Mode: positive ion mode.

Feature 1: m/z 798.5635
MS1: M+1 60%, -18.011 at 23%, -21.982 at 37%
79.9013:5 79.9849:5 86.0968:5[C5H12N+] 122.8809:7 123.9070:5 184.0732:100[C5H15NO4P+] 211.8519:17 211.8645:22 302.7929:12 573.3010:6 691.5888:7[C43H79O6+ (CH2NO3P lost)]
Ion C44H81NO9P+, likely [M+H]+ of C44H80NO9P; structure open. Estimated probability 0.75. Retention time: 8.3 min. CE 30.

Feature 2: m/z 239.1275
58.9525:32 59.0499:36[C3H7O+ (C10H12O3 lost)] 89.0601:100[C4H9O2+ (C9H10O2 lost)] 90.9664:29 105.0338:53[C7H5O+ (C6H14O3 lost)] 118.8611:29 133.0859:43[C6H13O3+ (C7H6O lost)] 136.8891:30 150.0994:34 163.0753:70[C10H11O2+ (C3H8O2 lost)] 211.8777:33
Best ion formula, uncertain: C13H19O4+. Estimated probability 0.67. The spectrum may be mixed. Retention time: 8.4 min. CE 30.

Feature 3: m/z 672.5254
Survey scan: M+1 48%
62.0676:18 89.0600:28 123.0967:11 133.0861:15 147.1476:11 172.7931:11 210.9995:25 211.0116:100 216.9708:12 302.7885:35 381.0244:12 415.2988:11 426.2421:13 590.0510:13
Not annotated. Retention time: 8.3 min. CE 30.

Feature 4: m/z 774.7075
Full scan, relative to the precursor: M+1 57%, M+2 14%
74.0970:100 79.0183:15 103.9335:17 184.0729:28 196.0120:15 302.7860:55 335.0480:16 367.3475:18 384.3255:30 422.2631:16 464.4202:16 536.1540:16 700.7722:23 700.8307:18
Unassigned. Retention time: 8.2 min. CE 30.

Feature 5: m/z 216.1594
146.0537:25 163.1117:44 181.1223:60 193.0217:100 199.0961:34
Losses from the precursor: H2O + NH3 to 181.1223. The spectrum may be mixed. Retention time: 8.2 min. CE 30.

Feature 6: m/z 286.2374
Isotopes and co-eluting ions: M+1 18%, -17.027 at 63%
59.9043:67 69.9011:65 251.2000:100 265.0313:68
Best ion formula, uncertain: C16H32NO3+. Much of the strong signal is not assigned to this ion. Retention time: 8.2 min. CE 30.

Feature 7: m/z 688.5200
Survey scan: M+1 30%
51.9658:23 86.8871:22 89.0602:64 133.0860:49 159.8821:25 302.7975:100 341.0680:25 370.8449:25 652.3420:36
Best ion formula, uncertain: C34H74NO12+. Much of the strong signal is not assigned to this ion. Retention time: 8.2 min. CE 30.

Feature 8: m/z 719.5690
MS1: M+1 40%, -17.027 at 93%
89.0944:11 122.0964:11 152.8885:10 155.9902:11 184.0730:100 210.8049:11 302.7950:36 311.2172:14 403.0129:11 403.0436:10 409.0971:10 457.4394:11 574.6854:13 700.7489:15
No confident match or formula. Retention time: 8.4 min. CE 30.

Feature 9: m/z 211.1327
123.0805:32[C8H11O+ (C4H8O2 lost)] 128.0194:43 134.0543:18 147.0502:23 147.0728:15 149.0594:100[C9H9O2+ (C3H10O lost)] 151.0352:18 151.0750:24[C9H11O2+ (C3H8O lost)] 153.0905:18[C9H13O2+ (C3H6O lost)] 163.8811:16 165.1276:22[C11H17O+ (CH2O2 lost)] 170.0657:22 193.1209:18 211.1326:65[C12H19O3+ precursor]
Best ion formula, uncertain: C12H19O3+. Estimated probability 0.74. The spectrum may be mixed. Retention time: 8.4 min. CE 30.

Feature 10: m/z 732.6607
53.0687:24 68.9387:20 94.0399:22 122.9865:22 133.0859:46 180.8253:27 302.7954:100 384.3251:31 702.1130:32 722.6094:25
Not annotated. The spectrum may be mixed. Retention time: 8.4 min. CE 30.

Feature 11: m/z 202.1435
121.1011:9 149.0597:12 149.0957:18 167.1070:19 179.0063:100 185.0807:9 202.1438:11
Ion formula C10H20NO3+; adduct and structure open. This scan alone may not settle the call. Much of the strong signal is not assigned to this ion. The spectrum may be mixed. Retention time: 8.4 min. CE 30.

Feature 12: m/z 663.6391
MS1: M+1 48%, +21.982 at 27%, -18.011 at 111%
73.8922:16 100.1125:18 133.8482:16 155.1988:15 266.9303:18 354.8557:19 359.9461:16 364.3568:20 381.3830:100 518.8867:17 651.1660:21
Best ion formula, uncertain: C42H83N2O3+. This ion alone may not settle the call. Much of the strong signal is not assigned to this ion. Retention time: 8.3 min. CE 30.

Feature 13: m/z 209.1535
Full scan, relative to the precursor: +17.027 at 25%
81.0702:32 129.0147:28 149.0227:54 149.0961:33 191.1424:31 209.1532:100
Best ion formula, uncertain: C13H21O2+. Retention time: 8.2 min. CE 30.

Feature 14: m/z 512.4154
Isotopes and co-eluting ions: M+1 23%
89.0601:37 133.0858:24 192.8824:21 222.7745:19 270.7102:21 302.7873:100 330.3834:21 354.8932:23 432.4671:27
Not annotated. Retention time: 8.2 min. CE 30.

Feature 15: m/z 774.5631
74.0969:96[C4H12N+] 117.8884:20 184.0730:100[C5H15NO4P+] 215.0975:17 290.2610:18 302.7884:27 314.8242:20 384.3242:26 528.0370:20
Likely the lipid PC 34:2;O (C42H80NO9P, [M+H]+). Estimated probability 0.75. The spectrum may be mixed. Retention time: 8.4 min. CE 30.

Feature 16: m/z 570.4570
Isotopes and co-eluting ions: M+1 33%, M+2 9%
80.1053:16 89.0601:100[C4H9O2+] 115.0982:21 123.0445:19[C7H7O2+] 133.0859:72[C6H13O3+] 146.8478:18 177.1116:19[C8H17O4+] 302.7800:40 302.8006:56 328.1021:18 390.3005:17
Best ion formula, uncertain: C29H64NO9+. This spectrum alone may not be enough to confirm it. Estimated probability 0.75. Retention time: 8.4 min. CE 30.

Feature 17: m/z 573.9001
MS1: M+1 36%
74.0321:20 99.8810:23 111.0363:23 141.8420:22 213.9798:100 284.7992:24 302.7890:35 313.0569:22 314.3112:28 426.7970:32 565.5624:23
Reads as inorganic or metal-containing ion. Estimated probability 0.65. Retention time: 8.3 min. CE 30.

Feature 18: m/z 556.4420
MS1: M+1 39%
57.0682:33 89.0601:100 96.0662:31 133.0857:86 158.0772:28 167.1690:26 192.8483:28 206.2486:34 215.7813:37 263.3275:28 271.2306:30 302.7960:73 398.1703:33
Best ion formula, uncertain: C28H62NO9+. This scan alone may not settle the call. Much of the strong signal is not assigned to this ion. Retention time: 8.5 min. CE 30.

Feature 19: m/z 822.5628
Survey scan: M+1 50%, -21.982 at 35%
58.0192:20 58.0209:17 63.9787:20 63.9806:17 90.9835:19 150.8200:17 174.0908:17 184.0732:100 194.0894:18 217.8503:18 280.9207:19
Best ion formula, uncertain: C46H81NO9P+. Much of the strong signal is not assigned to this ion. Retention time: 8.2 min. CE 30.

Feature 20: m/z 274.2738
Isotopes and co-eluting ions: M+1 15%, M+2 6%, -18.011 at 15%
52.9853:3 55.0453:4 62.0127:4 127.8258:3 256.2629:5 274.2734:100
Ion formula C16H36NO2+; adduct and structure open. Retention time: 8.3 min. CE 30.

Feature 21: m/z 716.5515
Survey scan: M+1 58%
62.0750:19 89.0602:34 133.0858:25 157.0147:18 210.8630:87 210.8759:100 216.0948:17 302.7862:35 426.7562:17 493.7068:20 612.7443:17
Not annotated. Retention time: 8.5 min. CE 30.

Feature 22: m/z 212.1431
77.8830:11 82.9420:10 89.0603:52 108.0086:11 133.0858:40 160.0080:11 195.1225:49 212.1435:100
No confident match or formula. The spectrum may be mixed. Retention time: 8.2 min. CE 30.

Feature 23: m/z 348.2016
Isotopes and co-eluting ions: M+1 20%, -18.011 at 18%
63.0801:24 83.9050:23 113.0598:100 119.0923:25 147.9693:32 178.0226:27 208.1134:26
[M+NH4]+ of C16H26O7; best candidate, uncertain: Tetraethylene glycol dimethacrylate, C=C(C)C(=O)OCCOCCOCCOCCOC(=O)C(=C)C. Retention time: 8.3 min. CE 30.

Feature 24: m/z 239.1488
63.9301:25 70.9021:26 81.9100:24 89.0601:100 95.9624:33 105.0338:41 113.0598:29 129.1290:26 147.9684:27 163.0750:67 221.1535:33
Best ion formula, uncertain: C10H23O6+. This spectrum alone may not be enough to confirm it. Much of the strong signal is not assigned to this ion. The spectrum may be mixed. Retention time: 8.3 min. CE 30.

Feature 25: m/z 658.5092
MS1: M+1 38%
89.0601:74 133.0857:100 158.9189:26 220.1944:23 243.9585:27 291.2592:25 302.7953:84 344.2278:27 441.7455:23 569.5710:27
Best ion formula, uncertain: C33H72NO11+. Much of the strong signal is not assigned to this ion. Retention time: 8.3 min. CE 30.

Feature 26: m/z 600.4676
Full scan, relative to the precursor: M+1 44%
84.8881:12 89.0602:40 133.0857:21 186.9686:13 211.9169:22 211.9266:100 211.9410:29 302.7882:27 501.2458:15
Ion formula C30H66NO10+; adduct and structure open. Much of the strong signal is not assigned to this ion. Retention time: 8.5 min. CE 30.

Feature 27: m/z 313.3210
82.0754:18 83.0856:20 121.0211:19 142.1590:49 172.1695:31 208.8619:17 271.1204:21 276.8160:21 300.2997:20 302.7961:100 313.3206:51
Best ion formula, uncertain: C19H41N2O+. This spectrum alone may not be enough to confirm it. Much of the strong signal is not assigned to this ion. The spectrum may be mixed. Retention time: 8.5 min. CE 30.

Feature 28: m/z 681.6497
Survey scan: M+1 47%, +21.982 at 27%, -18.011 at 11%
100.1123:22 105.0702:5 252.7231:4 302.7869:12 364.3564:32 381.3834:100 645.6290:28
Ion formula C42H85N2O4+; adduct and structure open. Retention time: 8.3 min. CE 30.

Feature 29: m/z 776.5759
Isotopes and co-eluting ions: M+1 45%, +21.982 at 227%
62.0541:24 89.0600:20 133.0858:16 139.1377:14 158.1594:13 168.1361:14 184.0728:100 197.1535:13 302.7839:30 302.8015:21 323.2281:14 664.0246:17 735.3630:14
Unassigned. Retention time: 8.3 min. CE 30.

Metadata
Instrument: Thermo Q Exactive HF-X Orbitrap
Preparation in this study: Cells treated 24 h, MTBE/methanol lipid extraction with SPLASH LIPIDOMIX internal standard; reversed phase C30 LC, Q Exactive HF-X, polarity switching, MS 200-1400 m/z.
Run type: pooled QC
Method: data-dependent MS2, positive mode
Sample metadata: material: Hep3B Cells; chromatography: Reversed phase; Thermo Accucore C30 (150 x 2.1mm,2.6um)
Study: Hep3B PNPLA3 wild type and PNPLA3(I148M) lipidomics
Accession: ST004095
